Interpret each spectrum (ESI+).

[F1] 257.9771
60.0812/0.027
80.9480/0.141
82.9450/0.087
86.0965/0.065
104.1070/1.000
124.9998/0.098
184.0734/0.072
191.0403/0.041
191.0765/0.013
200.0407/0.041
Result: Likely inorganic or metal-containing ion. A better scan would help confirm this. It comes off at 14 s.

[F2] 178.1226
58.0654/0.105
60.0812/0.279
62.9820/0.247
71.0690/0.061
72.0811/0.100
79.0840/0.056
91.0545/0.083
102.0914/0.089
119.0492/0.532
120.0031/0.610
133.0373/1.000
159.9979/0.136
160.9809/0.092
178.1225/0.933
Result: Best ion formula, uncertain: C11H16NO+. A better scan would help confirm this. It comes off at 14 s.

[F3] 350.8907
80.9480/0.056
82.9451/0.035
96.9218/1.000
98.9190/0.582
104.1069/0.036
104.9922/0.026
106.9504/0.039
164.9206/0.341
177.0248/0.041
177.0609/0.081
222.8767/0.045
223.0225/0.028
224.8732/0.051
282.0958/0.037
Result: Likely inorganic or metal-containing ion. It comes off at 14 s.

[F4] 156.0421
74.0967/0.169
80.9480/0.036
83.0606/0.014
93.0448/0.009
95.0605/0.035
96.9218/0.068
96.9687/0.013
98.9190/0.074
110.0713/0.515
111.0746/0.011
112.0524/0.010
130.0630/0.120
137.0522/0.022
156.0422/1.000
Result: Likely inorganic or metal-containing ion. A better scan would help confirm this. It comes off at 15 s.

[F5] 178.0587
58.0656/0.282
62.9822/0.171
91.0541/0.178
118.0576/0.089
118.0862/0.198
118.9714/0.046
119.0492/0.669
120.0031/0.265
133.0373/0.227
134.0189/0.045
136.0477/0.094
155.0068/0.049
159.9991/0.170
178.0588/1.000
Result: Best ion formula, uncertain: C6H9N3NaO2+. A better scan would help confirm this. It comes off at 16 s.

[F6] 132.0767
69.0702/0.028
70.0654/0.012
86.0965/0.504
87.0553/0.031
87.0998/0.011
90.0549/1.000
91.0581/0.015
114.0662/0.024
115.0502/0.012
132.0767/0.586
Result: Likely Creatine, CN(CC(=O)O)C(=N)N (C4H9N3O2, [M+H]+). Likely class: Carboxylic acids and derivatives. It comes off at 16 s.
Chance of each structure for C4H9N3O2 [M+H]+: Creatine, CN(CC(=O)O)C(=N)N, p=89% | something else, p=11%
Peak assignments: 132.0767 C4H10N3O2+ (precursor) | 90.0549 C3H8NO2+

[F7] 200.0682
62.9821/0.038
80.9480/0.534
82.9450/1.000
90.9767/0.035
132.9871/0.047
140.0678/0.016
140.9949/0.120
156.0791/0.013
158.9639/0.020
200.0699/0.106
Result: Ion formula C7H15KNO3+; adduct and structure open. This ion alone may not settle the call. Much of the strong signal is not assigned to this ion. It comes off at 17 s.

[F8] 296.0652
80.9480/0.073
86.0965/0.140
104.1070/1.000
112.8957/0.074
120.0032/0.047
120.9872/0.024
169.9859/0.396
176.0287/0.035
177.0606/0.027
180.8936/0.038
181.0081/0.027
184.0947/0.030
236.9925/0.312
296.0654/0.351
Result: Likely Glycero-3-phosphocholine, C[N+](C)(C)CCOP(=O)([O-])OCC(O)CO (C8H20NO6P, [M+K]+). It comes off at 17 s.
Chance of each structure for C8H20NO6P [M+K]+: Glycero-3-phosphocholine, C[N+](C)(C)CCOP(=O)([O-])OCC(O)CO, p=80% | something else, p=20%
Peak assignments: 296.0654 C8H20KNO6P+ (precursor) | 236.9925 C5H11KO6P+ (*CCOP(=O)([O-])OCC(O)CO) | 104.1070 C5H14NO+ choline | 86.0965 C5H12N+
